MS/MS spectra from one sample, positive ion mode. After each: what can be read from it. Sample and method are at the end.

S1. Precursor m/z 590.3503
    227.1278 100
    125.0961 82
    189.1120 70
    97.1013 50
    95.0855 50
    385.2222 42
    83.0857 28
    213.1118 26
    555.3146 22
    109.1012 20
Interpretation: Small ions: 125.0961 C8H13O+, 109.1012 C8H13+, 97.1013 C7H13+, 95.0855 C7H11+, 83.0857 C6H11+. Retention time: 321 s.

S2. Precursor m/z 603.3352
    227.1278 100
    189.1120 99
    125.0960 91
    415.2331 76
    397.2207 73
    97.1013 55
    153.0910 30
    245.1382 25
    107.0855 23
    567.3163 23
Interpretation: Tentative composition C30H51O12+. Retention time: 313 s.
Annotated peaks: 97.1013: C7H13+; 107.0855: C8H11+; 125.0960: C8H13O+; 153.0910: C9H13O2+; 189.1120: C9H17O4+; 227.1278: C12H19O4+; 245.1382: C12H21O5+; 415.2331: C21H35O8+ (loss of C9H16O4); 567.3163: C30H47O10+ (loss of 2 H2O)

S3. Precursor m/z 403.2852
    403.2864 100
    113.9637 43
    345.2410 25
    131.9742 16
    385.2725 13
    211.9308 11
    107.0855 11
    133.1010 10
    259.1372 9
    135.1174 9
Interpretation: Small ions: 133.1010 C10H13+, 107.0855 C8H11+. Retention time: 319 s.

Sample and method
Species named by the depositors: Homo sapiens
Mass spectrometer: Q Exactive
Extract: ethanol
Setting: house
Material: surface swab
Data set: Homechem LCMS data
MassIVE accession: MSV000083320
